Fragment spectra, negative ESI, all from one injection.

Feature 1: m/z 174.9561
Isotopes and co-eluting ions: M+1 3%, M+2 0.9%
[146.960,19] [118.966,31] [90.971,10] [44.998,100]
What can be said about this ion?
Likely inorganic or metal-containing ion. Confidence 0.80. Elutes at 13.1 min. Collision energy 35.

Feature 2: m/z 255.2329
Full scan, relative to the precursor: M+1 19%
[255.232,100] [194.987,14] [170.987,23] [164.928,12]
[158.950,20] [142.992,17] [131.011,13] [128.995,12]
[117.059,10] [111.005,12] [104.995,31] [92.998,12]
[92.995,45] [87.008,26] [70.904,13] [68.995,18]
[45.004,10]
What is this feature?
Tentative composition C16H31O2-. This scan alone may not settle the call. Some main peaks are unassigned, so the spectrum may be mixed. Elutes at 13.2 min. Collision energy 35.

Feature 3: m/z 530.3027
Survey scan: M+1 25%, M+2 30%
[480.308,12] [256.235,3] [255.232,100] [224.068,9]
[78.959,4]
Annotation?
Likely the lipid LPC 16:0 (C24H50NO7P, [M+Cl]-). Confidence 0.84. Elutes at 13.2 min. Collision energy 35.

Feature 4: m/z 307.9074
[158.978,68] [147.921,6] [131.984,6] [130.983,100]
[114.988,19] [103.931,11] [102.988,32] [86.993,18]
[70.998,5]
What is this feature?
Likely inorganic or metal-containing ion. Confidence 0.80. Elutes at 13.0 min. Collision energy 35.

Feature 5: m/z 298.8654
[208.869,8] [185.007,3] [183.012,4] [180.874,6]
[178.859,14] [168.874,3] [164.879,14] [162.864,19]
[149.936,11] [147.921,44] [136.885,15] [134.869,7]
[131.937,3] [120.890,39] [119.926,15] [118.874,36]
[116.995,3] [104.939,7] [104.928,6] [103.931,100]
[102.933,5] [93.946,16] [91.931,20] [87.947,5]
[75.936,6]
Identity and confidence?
Likely inorganic or metal-containing ion. Confidence 0.80. Elutes at 13.0 min. Collision energy 35.

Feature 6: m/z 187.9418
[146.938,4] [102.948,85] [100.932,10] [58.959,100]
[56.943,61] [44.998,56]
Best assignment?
Likely inorganic or metal-containing ion. Confidence 0.80. Elutes at 13.3 min. Collision energy 35.

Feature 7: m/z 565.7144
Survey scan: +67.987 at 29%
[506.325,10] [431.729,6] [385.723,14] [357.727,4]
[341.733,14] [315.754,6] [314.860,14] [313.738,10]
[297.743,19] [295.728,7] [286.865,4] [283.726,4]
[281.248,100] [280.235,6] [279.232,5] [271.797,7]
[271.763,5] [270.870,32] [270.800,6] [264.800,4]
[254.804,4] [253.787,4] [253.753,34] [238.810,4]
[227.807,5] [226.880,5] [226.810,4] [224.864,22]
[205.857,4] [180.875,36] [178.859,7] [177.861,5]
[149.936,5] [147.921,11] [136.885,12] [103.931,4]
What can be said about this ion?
Likely inorganic or metal-containing ion. Confidence 0.80. Elutes at 13.1 min. Collision energy 35.

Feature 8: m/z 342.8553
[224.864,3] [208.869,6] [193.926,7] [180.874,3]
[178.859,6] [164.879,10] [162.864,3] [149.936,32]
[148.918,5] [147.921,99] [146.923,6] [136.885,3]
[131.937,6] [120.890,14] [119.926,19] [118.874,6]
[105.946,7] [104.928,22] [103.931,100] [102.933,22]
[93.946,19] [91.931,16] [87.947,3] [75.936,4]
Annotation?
Likely inorganic or metal-containing ion. Confidence 0.80. Elutes at 13.1 min. Collision energy 35.

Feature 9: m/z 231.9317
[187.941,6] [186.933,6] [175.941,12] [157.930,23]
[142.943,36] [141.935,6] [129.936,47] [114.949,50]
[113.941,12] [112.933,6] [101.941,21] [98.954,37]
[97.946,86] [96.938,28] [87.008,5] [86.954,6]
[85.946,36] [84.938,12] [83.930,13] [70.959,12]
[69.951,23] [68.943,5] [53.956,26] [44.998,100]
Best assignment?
Likely inorganic or metal-containing ion. Confidence 0.80. Elutes at 13.2 min. Collision energy 35.

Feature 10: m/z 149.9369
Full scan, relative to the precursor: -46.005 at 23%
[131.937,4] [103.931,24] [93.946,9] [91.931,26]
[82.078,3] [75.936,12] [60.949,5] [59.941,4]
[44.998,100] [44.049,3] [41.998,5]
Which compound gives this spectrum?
Likely inorganic or metal-containing ion. Confidence 0.80. Elutes at 13.2 min. Collision energy 35.

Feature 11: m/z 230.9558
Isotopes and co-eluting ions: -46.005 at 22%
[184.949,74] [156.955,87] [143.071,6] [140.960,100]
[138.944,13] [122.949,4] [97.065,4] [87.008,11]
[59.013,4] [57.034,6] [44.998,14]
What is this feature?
Precursor loses CH2O2 to 184.949, C2H2O3 to 156.955. Ranked ion formulas (unconfirmed): C4H8O5PS2- (score 0.08, explains 80%). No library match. Elutes at 13.3 min. Collision energy 35.

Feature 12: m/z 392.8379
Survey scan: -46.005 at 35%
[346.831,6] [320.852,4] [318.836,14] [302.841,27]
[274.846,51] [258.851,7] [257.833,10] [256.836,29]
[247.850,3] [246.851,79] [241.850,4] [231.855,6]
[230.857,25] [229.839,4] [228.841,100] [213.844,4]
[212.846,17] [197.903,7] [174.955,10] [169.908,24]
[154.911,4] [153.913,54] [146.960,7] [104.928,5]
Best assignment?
Likely inorganic or metal-containing ion. Confidence 0.80. Elutes at 13.1 min. Collision energy 35.

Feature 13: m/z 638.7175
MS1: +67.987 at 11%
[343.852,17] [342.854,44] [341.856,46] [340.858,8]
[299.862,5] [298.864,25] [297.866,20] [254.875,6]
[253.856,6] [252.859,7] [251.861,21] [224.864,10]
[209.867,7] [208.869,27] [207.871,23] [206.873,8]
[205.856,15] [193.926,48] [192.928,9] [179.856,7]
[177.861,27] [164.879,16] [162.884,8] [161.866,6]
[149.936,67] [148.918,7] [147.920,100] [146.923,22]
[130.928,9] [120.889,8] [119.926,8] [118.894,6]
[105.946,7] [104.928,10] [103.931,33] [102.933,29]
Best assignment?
Likely inorganic or metal-containing ion. Confidence 0.80. Elutes at 13.1 min. Collision energy 35.

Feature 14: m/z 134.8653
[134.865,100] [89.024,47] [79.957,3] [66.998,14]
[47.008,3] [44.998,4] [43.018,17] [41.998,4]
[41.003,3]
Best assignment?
No confident formula. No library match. Elutes at 13.4 min. Collision energy 35.

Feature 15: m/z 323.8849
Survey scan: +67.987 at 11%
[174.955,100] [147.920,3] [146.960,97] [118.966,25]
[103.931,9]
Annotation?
Likely inorganic or metal-containing ion. Confidence 0.80. Elutes at 13.1 min. Collision energy 35.

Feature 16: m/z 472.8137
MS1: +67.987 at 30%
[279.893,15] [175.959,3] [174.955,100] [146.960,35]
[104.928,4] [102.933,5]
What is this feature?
Likely inorganic or metal-containing ion. Confidence 0.80. Elutes at 13.1 min. Collision energy 35.

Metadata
Source: Homo sapiens
Mass spectrometer: Thermo Orbitrap Fusion Lumos Tribrid
Sample: method: reversed-phase negative; clinical group: leukemia, long-term responder to CD19 CAR T therapy; time: day 28 after CAR T infusion; material: bone marrow serum; treatment: CD19 CAR T cell therapy; outcome: Long-term responders
Dataset: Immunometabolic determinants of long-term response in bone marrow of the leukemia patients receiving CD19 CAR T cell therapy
